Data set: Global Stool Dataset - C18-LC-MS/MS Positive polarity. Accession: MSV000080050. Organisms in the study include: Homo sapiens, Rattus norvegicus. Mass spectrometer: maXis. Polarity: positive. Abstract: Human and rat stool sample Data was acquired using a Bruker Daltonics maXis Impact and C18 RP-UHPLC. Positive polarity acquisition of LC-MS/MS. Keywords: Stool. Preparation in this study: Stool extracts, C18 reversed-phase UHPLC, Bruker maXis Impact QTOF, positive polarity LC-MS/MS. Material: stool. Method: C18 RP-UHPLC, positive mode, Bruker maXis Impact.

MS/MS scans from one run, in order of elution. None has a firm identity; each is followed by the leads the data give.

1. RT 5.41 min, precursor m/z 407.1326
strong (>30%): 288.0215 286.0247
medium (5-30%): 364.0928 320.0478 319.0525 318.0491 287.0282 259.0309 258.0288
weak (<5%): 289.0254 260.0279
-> C20H23ClN2O5, seen as [M+H]+; assigned to Amlodipine metabolite M9, CCOC(=O)c1c(COCCN)nc(C)c(C(=O)OC)c1-c1ccccc1Cl. Much of the strong signal is not assigned to this ion.

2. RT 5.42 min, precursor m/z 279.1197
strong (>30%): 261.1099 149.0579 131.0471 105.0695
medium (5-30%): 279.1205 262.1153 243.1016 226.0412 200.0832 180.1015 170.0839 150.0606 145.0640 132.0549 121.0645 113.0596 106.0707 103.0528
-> Ion C15H19O5+, likely [M+H]+ of C15H18O5; structure open.
Chance of each structure for C15H18O5 [M+H]+: CC(CC(=O)CC(C)c1ccc(C(=O)O)cc1)C(=O)O (in silico), p=0.15; something else, p=0.85

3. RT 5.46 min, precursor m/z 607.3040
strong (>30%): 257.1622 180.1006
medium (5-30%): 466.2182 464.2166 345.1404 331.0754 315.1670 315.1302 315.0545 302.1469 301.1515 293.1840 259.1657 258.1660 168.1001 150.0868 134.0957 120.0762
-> Ion C33H43N4O7+, likely [M+H]+ of C33H42N4O7; structure open. A better scan would help confirm this.

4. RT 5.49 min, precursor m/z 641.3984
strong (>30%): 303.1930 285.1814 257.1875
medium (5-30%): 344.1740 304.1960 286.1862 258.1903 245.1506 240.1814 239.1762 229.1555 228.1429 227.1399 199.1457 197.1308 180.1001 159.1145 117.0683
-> Ion formula probably C38H57O8+.

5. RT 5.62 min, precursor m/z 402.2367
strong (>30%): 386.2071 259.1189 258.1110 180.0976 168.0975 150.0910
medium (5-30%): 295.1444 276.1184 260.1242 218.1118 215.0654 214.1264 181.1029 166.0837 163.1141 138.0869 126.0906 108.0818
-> Formula candidates: C22H32N3O4+ (87% of fragment height). Small ions: 108.0818 C7H10N+.

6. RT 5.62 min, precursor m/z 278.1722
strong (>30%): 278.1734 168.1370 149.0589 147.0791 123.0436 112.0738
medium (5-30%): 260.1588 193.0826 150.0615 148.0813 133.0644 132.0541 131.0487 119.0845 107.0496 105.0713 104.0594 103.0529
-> Ion C16H24NO3+, likely [M+H]+ of C16H23NO3; structure open.
Chance of each structure for C16H23NO3 [M+H]+: O=C(CCCCc1ccc(O)c(O)c1)N1CCCCC1, p=0.44; something else, p=0.56

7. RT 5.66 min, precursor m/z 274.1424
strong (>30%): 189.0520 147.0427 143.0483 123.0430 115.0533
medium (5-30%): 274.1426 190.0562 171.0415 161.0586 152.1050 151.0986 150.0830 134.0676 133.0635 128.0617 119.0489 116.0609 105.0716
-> [M+H]+ of C16H19NO3; best candidate, uncertain: O=C(C=CC=Cc1ccc(O)c(O)c1)N1CCCCC1.
Chance of each structure for C16H19NO3 [M+H]+: O=C(C=CC=Cc1ccc(O)c(O)c1)N1CCCCC1, p=0.62; O=C(C=CC=Cc1cccc(O)c1O)N1CCCCC1 (in silico), p=0.03; something else, p=0.35

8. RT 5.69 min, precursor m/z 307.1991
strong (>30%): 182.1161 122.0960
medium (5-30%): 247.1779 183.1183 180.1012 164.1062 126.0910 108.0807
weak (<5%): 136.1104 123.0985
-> Ion formula probably C17H27N2O3+.

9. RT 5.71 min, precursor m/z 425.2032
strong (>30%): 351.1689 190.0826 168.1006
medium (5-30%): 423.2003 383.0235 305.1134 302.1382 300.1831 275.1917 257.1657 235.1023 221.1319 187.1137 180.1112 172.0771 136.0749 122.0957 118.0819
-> [M+H]+ of C24H28N2O5; a weak lead is benazepril, CCOC(=O)C(CCc1ccccc1)NC1CCc2ccccc2N(CC(=O)O)C1=O or something close to it.
Chance of each structure for C24H28N2O5 [M+H]+: benazepril, CCOC(=O)C(CCc1ccccc1)NC1CCc2ccccc2N(CC(=O)O)C1=O, p=0.56; something else, p=0.44

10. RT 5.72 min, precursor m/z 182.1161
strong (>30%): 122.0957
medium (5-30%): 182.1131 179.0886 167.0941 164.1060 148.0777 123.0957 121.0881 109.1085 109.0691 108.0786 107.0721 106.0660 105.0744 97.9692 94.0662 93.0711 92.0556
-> Ion C10H16NO2+, likely [M+H]+ of C10H15NO2; structure open.

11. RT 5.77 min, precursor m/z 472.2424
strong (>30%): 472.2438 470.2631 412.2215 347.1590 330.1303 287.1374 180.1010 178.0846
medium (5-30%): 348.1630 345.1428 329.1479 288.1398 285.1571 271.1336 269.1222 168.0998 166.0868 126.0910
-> Ion C25H34N3O6+, likely [M+H]+ of C25H33N3O6; structure open. Class: Tetrapyrroles and derivatives. A better scan would help confirm this.

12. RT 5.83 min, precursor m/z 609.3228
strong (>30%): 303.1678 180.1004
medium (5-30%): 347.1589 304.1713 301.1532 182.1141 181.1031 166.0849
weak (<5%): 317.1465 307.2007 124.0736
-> Ion C33H45N4O7+, likely [M+H]+ of C33H44N4O7; structure open. Class: Tetrapyrroles and derivatives.
Chance of each structure for C33H44N4O7 [M+H]+: CCC1=C(C)C(Cc2[nH]c(Cc3[nH]c(CC4NC(=O)C(C)=C4CCO)c(C)c3CCC(=O)O)c(CCC(=O)O)c2C)NC1=O, p=0.30; CC=C1C(=O)NC(Cc2[nH]c(Cc3[nH]c(=CC4NC(=O)C(C)C4CC)c(=CO)c3CCC(=O)O)c(CCC(=O)O)c2C)C1C, p=0.04; CCC1C(=O)NC(Cc2[nH]c(Cc3[nH]c(C=C4NC(=O)C(C)C4CC)c(C)c3CCC(=O)O)c(CCC(=O)O)c2C)C1=CO, p=0.04; something else, p=0.62

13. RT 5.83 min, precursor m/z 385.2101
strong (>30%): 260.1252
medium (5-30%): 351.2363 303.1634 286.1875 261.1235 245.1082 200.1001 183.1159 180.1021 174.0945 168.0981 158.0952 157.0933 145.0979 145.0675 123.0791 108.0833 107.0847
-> Ion formula probably C22H29N2O4+. A better scan would help confirm this.

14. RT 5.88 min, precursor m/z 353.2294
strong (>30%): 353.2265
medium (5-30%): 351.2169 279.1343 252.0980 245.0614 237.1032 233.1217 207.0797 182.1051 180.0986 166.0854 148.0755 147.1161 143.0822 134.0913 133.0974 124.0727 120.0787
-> Ion formula probably C18H34NaO5+. This ion alone may not settle the call.

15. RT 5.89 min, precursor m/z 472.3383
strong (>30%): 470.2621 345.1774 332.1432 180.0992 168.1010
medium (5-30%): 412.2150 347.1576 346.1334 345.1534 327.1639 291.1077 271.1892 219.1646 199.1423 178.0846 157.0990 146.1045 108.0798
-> Ion formula probably C29H46NO4+. A better scan would help confirm this. Much of the strong signal is not assigned to this ion.

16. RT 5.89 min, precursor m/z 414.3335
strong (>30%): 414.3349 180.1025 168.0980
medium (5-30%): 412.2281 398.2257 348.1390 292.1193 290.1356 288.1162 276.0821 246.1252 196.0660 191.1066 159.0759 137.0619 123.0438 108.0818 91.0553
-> Ion formula probably C27H44NO2+. A better scan would help confirm this. Much of the strong signal is not assigned to this ion.

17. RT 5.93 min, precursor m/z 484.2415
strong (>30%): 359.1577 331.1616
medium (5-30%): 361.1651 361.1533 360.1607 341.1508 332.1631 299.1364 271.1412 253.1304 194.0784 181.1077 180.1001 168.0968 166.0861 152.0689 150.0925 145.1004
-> Ion C26H34N3O6+, likely [M+H]+ of C26H33N3O6; structure open. Class: Tetrapyrroles and derivatives.

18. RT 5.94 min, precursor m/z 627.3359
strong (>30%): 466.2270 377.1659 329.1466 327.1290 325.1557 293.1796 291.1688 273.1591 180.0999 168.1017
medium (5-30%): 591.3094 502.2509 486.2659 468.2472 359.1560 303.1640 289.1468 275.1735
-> Ion formula probably C33H47N4O8+. This ion alone may not settle the call.

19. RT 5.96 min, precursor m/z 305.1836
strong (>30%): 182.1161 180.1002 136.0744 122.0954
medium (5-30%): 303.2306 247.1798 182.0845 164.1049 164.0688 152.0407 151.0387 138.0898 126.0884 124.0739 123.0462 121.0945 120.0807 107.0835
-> Formula candidates: C17H25N2O3+ (75% of fragment height).

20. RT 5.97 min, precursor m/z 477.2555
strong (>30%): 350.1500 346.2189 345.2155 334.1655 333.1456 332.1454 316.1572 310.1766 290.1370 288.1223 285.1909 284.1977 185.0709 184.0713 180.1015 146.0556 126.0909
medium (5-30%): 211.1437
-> Mass differences fit C5H8O4 to 345.2155.

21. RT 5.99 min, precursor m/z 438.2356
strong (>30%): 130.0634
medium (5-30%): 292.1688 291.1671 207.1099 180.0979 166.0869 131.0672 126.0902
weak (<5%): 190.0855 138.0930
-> Ion C25H32N3O4+, likely [M+H]+ of C25H31N3O4; structure open.

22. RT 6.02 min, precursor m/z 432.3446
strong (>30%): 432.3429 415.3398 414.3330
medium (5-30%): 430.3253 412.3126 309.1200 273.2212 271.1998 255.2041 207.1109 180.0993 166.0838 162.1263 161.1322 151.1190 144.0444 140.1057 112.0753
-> Ion formula probably C27H46NO3+.

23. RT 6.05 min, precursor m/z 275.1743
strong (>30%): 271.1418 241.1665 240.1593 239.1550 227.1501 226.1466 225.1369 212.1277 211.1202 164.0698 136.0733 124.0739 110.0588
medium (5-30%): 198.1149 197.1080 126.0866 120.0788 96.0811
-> Probably not a sample metabolite as such: calcium adduct ion, CaC13H28N2Na+.

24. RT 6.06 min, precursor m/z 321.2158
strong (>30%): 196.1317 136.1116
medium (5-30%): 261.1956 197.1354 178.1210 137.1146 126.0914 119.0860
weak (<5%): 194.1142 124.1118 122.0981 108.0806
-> Ion formula probably C18H29N2O3+.

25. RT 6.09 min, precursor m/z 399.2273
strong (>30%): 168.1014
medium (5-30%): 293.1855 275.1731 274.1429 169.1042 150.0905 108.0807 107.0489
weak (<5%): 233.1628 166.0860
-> Ion C23H31N2O4+, likely [M+H]+ of C23H30N2O4; structure open.
